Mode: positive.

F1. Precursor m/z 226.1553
112.075 7 C6H10NO+
125.071 49 C6H9N2O+
126.075 5
136.112 7 C9H14N+ loss of C2H6N2O2
154.073 44 C7H10N2O2+•
155.081 5 C7H11N2O2+ loss of C4H9N
181.133 9 C10H17N2O+ loss of CH3NO
209.128 100 C11H17N2O2+ loss of NH3
210.131 23
226.158 11
What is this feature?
C11H20N3O2+; most likely C11H19N3O2 as [M+H]+. No structure assigned. Likely class: Carboxylic acids and derivatives. It comes off at 1.5 min.
Possible structures for C11H19N3O2 [M+H]+ (probability): NCCCCC1NC(=O)C2CCCN2C1=O (0.39) | not listed (0.61)

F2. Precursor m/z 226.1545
112.076 6 C6H10NO+
125.071 57 C6H9N2O+
153.065 6 C7H9N2O2+ loss of C4H11N
154.072 39
155.075 4
181.132 20
182.136 5
209.128 100 C11H17N2O2+ loss of NH3
210.130 16
226.155 7 precursor
What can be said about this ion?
Ion formula probably C11H20N3O2+. This scan alone may not settle the call. It comes off at 1.6 min.

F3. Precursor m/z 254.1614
98.061 8 C5H8NO+
125.072 13 C6H9N2O+
166.134 6 C9H16N3+ loss of C2H4N2O2
167.118 44 C9H15N2O+ loss of C2H5N3O
168.121 4
194.129 29 C10H16N3O+ loss of CH4N2O
195.113 100 C10H15N2O2+ loss of CH5N3
196.116 12
220.109 3
254.162 13 precursor
Annotation?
[M+H]+ of C11H19N5O2; a weak lead is Verpacamide A, NC(N)=NCCCC1NC(=O)C2CCCN2C1=O or something close to it. Likely class: Carboxylic acids and derivatives. It comes off at 1.6 min.
Possible structures for C11H19N5O2 [M+H]+ (probability): Verpacamide A, NC(N)=NCCCC1NC(=O)C2CCCN2C1=O (0.58) | not listed (0.42)

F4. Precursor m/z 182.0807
95.049 32 C6H7O+ loss of C3H5NO2
107.050 25 C7H7O+ loss of C2H5NO2
110.071 100
111.075 8
118.066 10 C8H8N+ loss of CH2O2 + H2O
119.049 46 C8H7O+ loss of CH5NO2
120.052 9
123.044 38 C7H7O2+ loss of C2H5NO
124.048 9
136.076 58 C8H10NO+ loss of CH2O2
Annotation?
Ion formula probably C9H12NO3+. This scan alone may not settle the call. It comes off at 1.6 min.
Possible structures for C9H11NO3 [M+H]+ (probability): Tyrosine, NC(Cc1ccc(O)cc1)C(=O)O (0.13) | not listed (0.87)

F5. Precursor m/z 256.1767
98.060 12 C5H8NO+
125.071 7 C6H9N2O+
152.108 15 C9H14NO+
167.119 13
169.134 59 C9H17N2O+ loss of C2H5N3O
195.113 61 C10H15N2O2+ loss of CH7N3
196.116 13
197.129 100 C10H17N2O2+ loss of CH5N3
198.133 15
256.177 15 precursor
What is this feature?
Ion formula probably C11H22N5O2+. Likely class: Carboxylic acids and derivatives. It comes off at 1.7 min.
Possible structures for C11H21N5O2 [M+H]+ (probability): CC(C)C1NC(=O)C(CCCNC(=N)N)NC1=O (in silico) (0.16) | not listed (0.84)

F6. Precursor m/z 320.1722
98.061 7 C5H8NO+
136.076 9 C8H10NO+
155.081 6 C7H11N2O2+
216.103 13 C13H14NO2+
233.128 43 C13H17N2O2+ loss of C2H5N3O
234.134 6
261.123 100 C14H17N2O3+ loss of CH5N3
262.127 18
303.145 5 C15H19N4O3+ loss of NH3
320.171 23 precursor
What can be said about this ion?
[M+H]+ of C15H21N5O3; a weak lead is N=C(N)NCCCC1NC(=O)C(Cc2ccc(O)cc2)NC1=O or something close to it. It comes off at 1.7 min.
Possible structures for C15H21N5O3 [M+H]+ (probability): N=C(N)NCCCC1NC(=O)C(Cc2ccc(O)cc2)NC1=O (0.67) | not listed (0.33)

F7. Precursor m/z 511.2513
127.086 99 C6H11N2O+
155.081 85 C7H11N2O2+
187.107 100 C8H15N2O3+
244.127 19 C8H16N6O3+•
250.121 13 C15H14N4+•
268.128 22 C10H16N6O3+•
325.149 23
357.174 46
454.227 30
511.251 35 precursor
Best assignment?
[M+H]+ of C22H34N6O8; a weak lead is CC(NC(=O)C1CCCN1C(=O)CNC(=O)C1CC(O)CN1C(=O)C1CCCN1C(=O)CN)C(=O)O or something close to it. Likely class: Polypeptides. It comes off at 1.8 min.
Possible structures for C22H34N6O8 [M+H]+ (probability): CC(NC(=O)C1CCCN1C(=O)CNC(=O)C1CC(O)CN1C(=O)C1CCCN1C(=O)CN)C(=O)O (0.57) | not listed (0.43)

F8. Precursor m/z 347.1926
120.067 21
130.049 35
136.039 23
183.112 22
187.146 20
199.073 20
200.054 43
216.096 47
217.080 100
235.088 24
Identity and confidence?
C14H27N4O6+; most likely C14H26N4O6 as [M+H]+. No structure assigned. It comes off at 1.8 min.

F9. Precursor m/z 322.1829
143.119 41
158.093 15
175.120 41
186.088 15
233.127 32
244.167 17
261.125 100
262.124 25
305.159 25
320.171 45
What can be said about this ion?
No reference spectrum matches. Formula: undetermined. It comes off at 1.8 min.

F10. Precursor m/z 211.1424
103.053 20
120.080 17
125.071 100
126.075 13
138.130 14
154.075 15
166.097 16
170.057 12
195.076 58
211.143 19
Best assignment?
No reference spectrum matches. Formula: undetermined. Neutral losses: C3H9NO2 to 120.080. By mass alone: 125.071 C6H9N2O+, 120.080 C8H10N+. Commonly read as 120.080 (phenylalanine immonium), though other structures fit. It comes off at 1.9 min.

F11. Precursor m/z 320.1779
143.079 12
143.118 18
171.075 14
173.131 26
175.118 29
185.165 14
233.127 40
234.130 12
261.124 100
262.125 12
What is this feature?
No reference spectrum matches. Formula: undetermined. By mass alone: 143.118 C7H15N2O+. It comes off at 1.9 min.

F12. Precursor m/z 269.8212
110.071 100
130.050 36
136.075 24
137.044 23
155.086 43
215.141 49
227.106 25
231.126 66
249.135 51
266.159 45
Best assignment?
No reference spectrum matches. Formula: undetermined. It comes off at 2.0 min.

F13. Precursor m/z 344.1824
116.070 38 C5H10NO2+
127.086 27
129.102 12 C6H13N2O+
155.082 19 C7H11N2O2+
187.108 100 C8H15N2O3+
201.123 29 C9H17N2O3+
227.101 38
230.114 12 C9H16N3O4+
244.128 29
245.135 9
Which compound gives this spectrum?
Ion formula probably C15H26N3O6+. It comes off at 2.1 min.

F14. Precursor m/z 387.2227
102.053 7
110.073 4
128.108 10 C7H14NO+
129.100 5
173.129 38 C8H17N2O2+
174.129 7
187.107 100 C8H15N2O3+
188.110 8
215.140 11
259.089 6
Which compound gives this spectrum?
Ion formula probably C17H31N4O6+. This scan alone may not settle the call. It comes off at 2.1 min.
Possible structures for C17H30N4O6 [M+H]+ (probability): CC(C)C(NC(=O)C(N)C(C)O)C(=O)N1CCCC1C(=O)N(C)CC(=O)O (0.10) | not listed (0.90)

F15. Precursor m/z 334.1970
101.073 11
110.072 5
120.067 10
142.123 11 C8H16NO+
143.120 16
155.083 6
158.091 5
187.144 100 C9H19N2O2+
188.147 7
215.137 7
Identity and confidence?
Ion formula probably C14H28N3O6+. This scan alone may not settle the call. It comes off at 2.1 min.
Possible structures for C14H27N3O6 [M+H]+ (probability): Thr-Ile-Thr, CCC(C)C(NC(=O)C(N)C(C)O)C(=O)NC(C(=O)O)C(C)O (0.15) | Thr-Leu-Thr, CC(C)CC(NC(=O)C(N)C(C)O)C(=O)NC(C(=O)O)C(C)O (0.06) | Thr-Thr-Ile, CCC(C)C(NC(=O)C(NC(=O)C(N)C(C)O)C(C)O)C(=O)O (0.06) | not listed (0.73)

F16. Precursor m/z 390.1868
130.050 29 C5H8NO3+
148.060 65 C5H10NO4+
173.128 31 C8H17N2O2+
187.111 45 C13H15O+
188.109 26
215.137 100
241.081 43 C10H13N2O5+
244.164 25
259.091 63 C10H15N2O6+
327.182 27
Identity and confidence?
C16H28N3O8+; most likely C16H27N3O8 as [M+H]+. No structure assigned. It comes off at 2.2 min.
Possible structures for C16H27N3O8 [M+H]+ (probability): Leu-Glu-Glu, CC(C)CC(N)C(=O)NC(CCC(=O)O)C(=O)NC(CCC(=O)O)C(=O)O (0.14) | Ile-Glu-Glu, CCC(C)C(N)C(=O)NC(CCC(=O)O)C(=O)NC(CCC(=O)O)C(=O)O (0.10) | not listed (0.76)

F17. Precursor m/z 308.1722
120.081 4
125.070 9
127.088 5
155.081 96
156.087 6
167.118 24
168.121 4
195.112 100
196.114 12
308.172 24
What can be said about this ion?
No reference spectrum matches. Formula: undetermined. By mass alone: 167.118 C9H15N2O+, 155.081 C7H11N2O2+. It comes off at 2.2 min.

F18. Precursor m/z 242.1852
112.077 23
113.035 19 C4H5N2O2+
113.109 20
129.103 12 C6H13N2O+
141.102 54 C7H13N2O+
152.143 54 C10H18N+ loss of C2H6N2O2
180.141 14
197.164 61 C11H21N2O+ loss of CH3NO
225.159 100
226.164 20
Which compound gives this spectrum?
C12H24N3O2+; most likely C12H23N3O2 as [M+H]+. No structure assigned. It comes off at 2.3 min.
Possible structures for C12H23N3O2 [M+H]+ (probability): 3-(4-aminobutyl)-6-(2-methylpropyl)piperazine-2,5-dione, CC(C)CC1NC(=O)C(CCCCN)NC1=O (0.25) | 3-(4-aminobutyl)-6-[(2S)-butan-2-yl]piperazine-2,5-dione, CCC(C)C1NC(=O)C(CCCCN)NC1=O (in silico) (0.06) | not listed (0.69)

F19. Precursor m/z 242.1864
112.077 22
113.036 14
113.108 26 C6H13N2+
141.102 49 C7H13N2O+
152.143 31 C10H18N+ loss of C2H6N2O2
181.098 11
197.165 45 C11H21N2O+ loss of CH3NO
225.160 100 C12H21N2O2+ loss of NH3
226.163 21
242.187 17 precursor
What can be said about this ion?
Ion formula probably C12H24N3O2+. This scan alone may not settle the call. It comes off at 2.3 min.
Possible structures for C12H23N3O2 [M+H]+ (probability): 3-(4-aminobutyl)-6-(2-methylpropyl)piperazine-2,5-dione, CC(C)CC1NC(=O)C(CCCCN)NC1=O (0.25) | 3-(4-aminobutyl)-6-[(2S)-butan-2-yl]piperazine-2,5-dione, CCC(C)C1NC(=O)C(CCCCN)NC1=O (in silico) (0.06) | not listed (0.69)

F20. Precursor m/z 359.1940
120.081 9 C8H10N+
129.100 19
143.118 12 C7H15N2O+
178.092 8
183.147 24 C8H20N2NaO+
184.158 14
185.086 8
189.088 100
211.142 9 C9H20N2NaO2+
221.116 14
Annotation?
Ion formula probably C18H28N2NaO4+. This scan alone may not settle the call. It comes off at 2.4 min.

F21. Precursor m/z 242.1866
112.075 18 C6H10NO+
113.034 11 C4H5N2O2+
113.108 24 C6H13N2+
141.101 60
152.144 41 C10H18N+ loss of C2H6N2O2
170.106 14
180.138 12 C11H18NO+ loss of CH6N2O
197.165 56 C11H21N2O+ loss of CH3NO
225.159 100 C12H21N2O2+ loss of NH3
226.159 15
What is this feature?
C12H24N3O2+; most likely C12H23N3O2 as [M+H]+. No structure assigned. It comes off at 2.4 min.
Possible structures for C12H23N3O2 [M+H]+ (probability): 3-(4-aminobutyl)-6-(2-methylpropyl)piperazine-2,5-dione, CC(C)CC1NC(=O)C(CCCCN)NC1=O (0.25) | 3-(4-aminobutyl)-6-[(2S)-butan-2-yl]piperazine-2,5-dione, CCC(C)C1NC(=O)C(CCCCN)NC1=O (in silico) (0.06) | not listed (0.69)

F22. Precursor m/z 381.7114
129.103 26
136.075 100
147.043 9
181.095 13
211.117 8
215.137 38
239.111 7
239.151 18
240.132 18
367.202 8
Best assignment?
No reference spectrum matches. Formula: undetermined. By mass alone: 136.075 C8H10NO+, 129.103 C6H13N2O+. Commonly read as 136.075 (tyrosine immonium), though other structures fit. It comes off at 2.4 min.

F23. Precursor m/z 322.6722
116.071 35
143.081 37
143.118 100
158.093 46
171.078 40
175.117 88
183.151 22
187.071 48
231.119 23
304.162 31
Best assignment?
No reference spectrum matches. Formula: undetermined. By mass alone: 116.071 C5H10NO2+. It comes off at 2.4 min.

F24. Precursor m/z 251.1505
110.072 100 C5H8N3+
125.069 8
129.102 10 C6H13N2O+
138.069 9
166.060 19 C7H8N3O2+ loss of C5H11N
178.133 55 C10H16N3+ loss of C2H3NO2
179.135 13
186.133 8
223.156 19 C11H19N4O+ loss of CO
251.149 47 precursor
Identity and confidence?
Ion formula C12H19N4O2+; adduct and structure open. Likely class: Carboxylic acids and derivatives. This scan alone may not settle the call. It comes off at 2.4 min.
Possible structures for C12H20N4O3 [M+H-H2O]+ (probability): Histidinyl-Isoleucine, CCC(C)C(NC(=O)C(N)Cc1c[nH]cn1)C(=O)O (0.30) | Histidinyl-Leucine, CC(C)CC(NC(=O)C(N)Cc1c[nH]cn1)C(=O)O (0.08) | not listed (0.62)

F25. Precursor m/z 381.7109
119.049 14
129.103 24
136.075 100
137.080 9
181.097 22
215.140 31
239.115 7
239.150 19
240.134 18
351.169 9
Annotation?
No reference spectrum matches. Formula: undetermined. By mass alone: 136.075 C8H10NO+, 129.103 C6H13N2O+. Commonly read as 136.075 (tyrosine immonium), though other structures fit. It comes off at 2.5 min.

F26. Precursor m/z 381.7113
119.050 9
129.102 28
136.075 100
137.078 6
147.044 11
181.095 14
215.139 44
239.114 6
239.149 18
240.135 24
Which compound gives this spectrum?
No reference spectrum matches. Formula: undetermined. By mass alone: 136.075 C8H10NO+, 129.102 C6H13N2O+. Commonly read as 136.075 (tyrosine immonium), though other structures fit. It comes off at 2.5 min.

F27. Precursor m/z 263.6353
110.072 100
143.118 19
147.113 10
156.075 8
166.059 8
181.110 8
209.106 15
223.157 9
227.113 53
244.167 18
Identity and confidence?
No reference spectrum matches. Formula: undetermined. It comes off at 2.6 min.

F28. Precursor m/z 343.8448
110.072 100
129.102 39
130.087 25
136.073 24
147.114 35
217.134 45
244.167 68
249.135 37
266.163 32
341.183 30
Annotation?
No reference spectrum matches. Formula: undetermined. By mass alone: 129.102 C6H13N2O+. It comes off at 2.6 min.

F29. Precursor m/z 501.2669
171.076 20 C7H11N2O3+
185.092 14 C8H13N2O3+
187.108 94 C8H15N2O3+
188.104 39 C7H14N3O3+
198.088 100 C8H12N3O3+
211.107 17 C10H15N2O3+
212.104 29 C9H14N3O3+
216.098 28 C8H14N3O4+
238.114 16 C6H16N5O5+
297.154 20 C12H25O8+
Best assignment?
Ion formula probably C21H37N6O8+. It comes off at 2.8 min.

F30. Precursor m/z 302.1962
102.092 100 C5H12NO+
110.071 10
120.084 10
123.117 35 C9H15+
129.105 7
156.075 9
181.096 8
183.150 7
201.124 9
302.197 94 precursor
Annotation?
Ion formula probably C15H28NO5+. This scan alone may not settle the call. It comes off at 2.8 min.
Possible structures for C15H27NO5 [M+H]+ (probability): CC1(C)CC(OC(=O)CCC(=O)O)CC(C)(C)N1CCO (0.11) | CCON1C(C)(C)CC(OC(=O)CCC(=O)O)CC1(C)C (0.11) | not listed (0.78)

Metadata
Source: Cutibacterium acnes
Acquired on: maXis
Sample: extract: methanol-water (4:1); setting: anaerobic; treatment: monoculture; strain: KPA171202; material: culture XAD16 extract; medium: BHI with XAD16; method: C18 reversed phase, maXis Q-TOF, ESI positive
Project: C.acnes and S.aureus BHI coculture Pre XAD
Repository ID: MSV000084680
